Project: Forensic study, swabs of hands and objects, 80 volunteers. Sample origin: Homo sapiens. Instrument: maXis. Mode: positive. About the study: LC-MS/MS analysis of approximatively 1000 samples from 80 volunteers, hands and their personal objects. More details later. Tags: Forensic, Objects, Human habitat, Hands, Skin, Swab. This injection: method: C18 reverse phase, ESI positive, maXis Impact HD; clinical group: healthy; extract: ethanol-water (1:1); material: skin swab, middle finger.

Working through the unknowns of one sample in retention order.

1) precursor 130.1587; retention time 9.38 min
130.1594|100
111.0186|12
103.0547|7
Ion formula probably C8H20N+. This scan alone may not settle the call.

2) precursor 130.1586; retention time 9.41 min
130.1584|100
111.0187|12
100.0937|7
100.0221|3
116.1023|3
Ion formula probably C8H20N+.

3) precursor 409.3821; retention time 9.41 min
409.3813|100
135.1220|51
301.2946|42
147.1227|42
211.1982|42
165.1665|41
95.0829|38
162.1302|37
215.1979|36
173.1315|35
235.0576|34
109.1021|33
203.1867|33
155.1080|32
Ion formula probably C30H49+. This scan alone may not settle the call. Some main peaks are unassigned, so the spectrum may be mixed.

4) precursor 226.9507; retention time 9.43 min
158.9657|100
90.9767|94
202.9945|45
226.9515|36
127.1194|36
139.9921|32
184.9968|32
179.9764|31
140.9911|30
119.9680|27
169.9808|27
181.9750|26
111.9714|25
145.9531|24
Reads as inorganic or metal-containing ion. This scan alone may not settle the call.

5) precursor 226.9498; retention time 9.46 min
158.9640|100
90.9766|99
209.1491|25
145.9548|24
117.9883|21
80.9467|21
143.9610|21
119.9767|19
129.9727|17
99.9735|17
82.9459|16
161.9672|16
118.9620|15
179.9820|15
Reads as inorganic or metal-containing ion. This scan alone may not settle the call.

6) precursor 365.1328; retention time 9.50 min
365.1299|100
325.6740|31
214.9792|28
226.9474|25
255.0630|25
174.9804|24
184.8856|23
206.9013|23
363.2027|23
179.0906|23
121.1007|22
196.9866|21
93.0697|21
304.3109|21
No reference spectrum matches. No formula scored well. By mass alone: 121.1007 C9H13+, 93.0697 C7H9+.

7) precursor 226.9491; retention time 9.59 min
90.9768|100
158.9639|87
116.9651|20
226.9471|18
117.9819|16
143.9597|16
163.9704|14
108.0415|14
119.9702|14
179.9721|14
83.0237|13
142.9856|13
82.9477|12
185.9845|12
Reads as inorganic or metal-containing ion. This scan alone may not settle the call.

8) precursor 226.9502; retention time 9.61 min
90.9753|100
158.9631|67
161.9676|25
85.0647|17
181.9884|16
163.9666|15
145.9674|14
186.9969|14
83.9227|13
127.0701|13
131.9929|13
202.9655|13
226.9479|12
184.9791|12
Reads as inorganic or metal-containing ion. This scan alone may not settle the call.

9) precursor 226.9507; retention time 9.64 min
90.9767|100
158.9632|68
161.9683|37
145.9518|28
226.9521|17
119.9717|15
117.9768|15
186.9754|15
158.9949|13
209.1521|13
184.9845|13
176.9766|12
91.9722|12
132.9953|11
Reads as inorganic or metal-containing ion. This scan alone may not settle the call.

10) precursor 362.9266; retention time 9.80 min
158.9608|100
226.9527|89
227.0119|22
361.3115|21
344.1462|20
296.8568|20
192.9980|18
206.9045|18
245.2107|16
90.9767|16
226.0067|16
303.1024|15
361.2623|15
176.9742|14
Reads as inorganic or metal-containing ion. This scan alone may not settle the call.

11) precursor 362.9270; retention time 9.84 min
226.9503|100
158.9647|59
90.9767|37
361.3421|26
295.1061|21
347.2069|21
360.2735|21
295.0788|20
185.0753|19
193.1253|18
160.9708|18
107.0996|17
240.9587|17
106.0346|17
Reads as inorganic or metal-containing ion. This scan alone may not settle the call.

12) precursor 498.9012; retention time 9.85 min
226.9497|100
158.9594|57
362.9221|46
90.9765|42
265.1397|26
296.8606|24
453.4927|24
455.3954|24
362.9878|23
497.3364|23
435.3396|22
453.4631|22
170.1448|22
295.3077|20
Reads as inorganic or metal-containing ion. This scan alone may not settle the call.

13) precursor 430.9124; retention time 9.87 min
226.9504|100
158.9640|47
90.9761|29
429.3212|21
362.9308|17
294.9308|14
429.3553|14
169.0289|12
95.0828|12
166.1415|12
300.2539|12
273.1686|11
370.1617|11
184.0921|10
Reads as inorganic or metal-containing ion. This scan alone may not settle the call.

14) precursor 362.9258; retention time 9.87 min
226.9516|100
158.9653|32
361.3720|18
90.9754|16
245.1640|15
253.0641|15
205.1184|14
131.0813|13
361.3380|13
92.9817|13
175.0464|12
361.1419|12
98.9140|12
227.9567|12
Reads as inorganic or metal-containing ion. This scan alone may not settle the call.

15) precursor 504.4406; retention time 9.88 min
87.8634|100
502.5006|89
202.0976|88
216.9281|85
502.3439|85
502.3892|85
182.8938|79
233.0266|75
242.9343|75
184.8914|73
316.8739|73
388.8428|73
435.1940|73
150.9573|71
Ion formula probably C30H59NNaO3+. Another ion of the same compound would help confirm this. Some main peaks are unassigned, so the spectrum may be mixed.

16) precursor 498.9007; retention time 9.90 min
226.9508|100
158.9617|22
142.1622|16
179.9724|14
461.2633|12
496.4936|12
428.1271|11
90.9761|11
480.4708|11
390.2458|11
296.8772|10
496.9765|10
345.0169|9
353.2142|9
Reads as inorganic or metal-containing ion. This scan alone may not settle the call.

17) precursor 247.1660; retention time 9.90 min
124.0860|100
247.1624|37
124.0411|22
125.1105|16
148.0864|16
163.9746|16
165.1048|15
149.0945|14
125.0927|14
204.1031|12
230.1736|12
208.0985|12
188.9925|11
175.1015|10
Ion formula probably C12H19N6+. This scan alone may not settle the call.

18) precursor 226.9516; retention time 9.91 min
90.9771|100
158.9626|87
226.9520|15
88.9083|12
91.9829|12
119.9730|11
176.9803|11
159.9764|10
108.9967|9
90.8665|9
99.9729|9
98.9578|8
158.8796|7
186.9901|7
Probably not a sample metabolite as such: salt cluster ion, C3HO4F3Na3+. This scan alone may not settle the call.

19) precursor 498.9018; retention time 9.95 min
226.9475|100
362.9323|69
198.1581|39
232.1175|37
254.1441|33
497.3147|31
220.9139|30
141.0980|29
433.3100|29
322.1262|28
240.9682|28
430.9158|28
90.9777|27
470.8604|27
Reads as inorganic or metal-containing ion. This scan alone may not settle the call.

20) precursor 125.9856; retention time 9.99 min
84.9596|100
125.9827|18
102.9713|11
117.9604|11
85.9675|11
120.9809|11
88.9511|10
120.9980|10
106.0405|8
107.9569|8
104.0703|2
Probably not a sample metabolite as such: calcium adduct ion, CaC3H4NO2+. This scan alone may not settle the call.
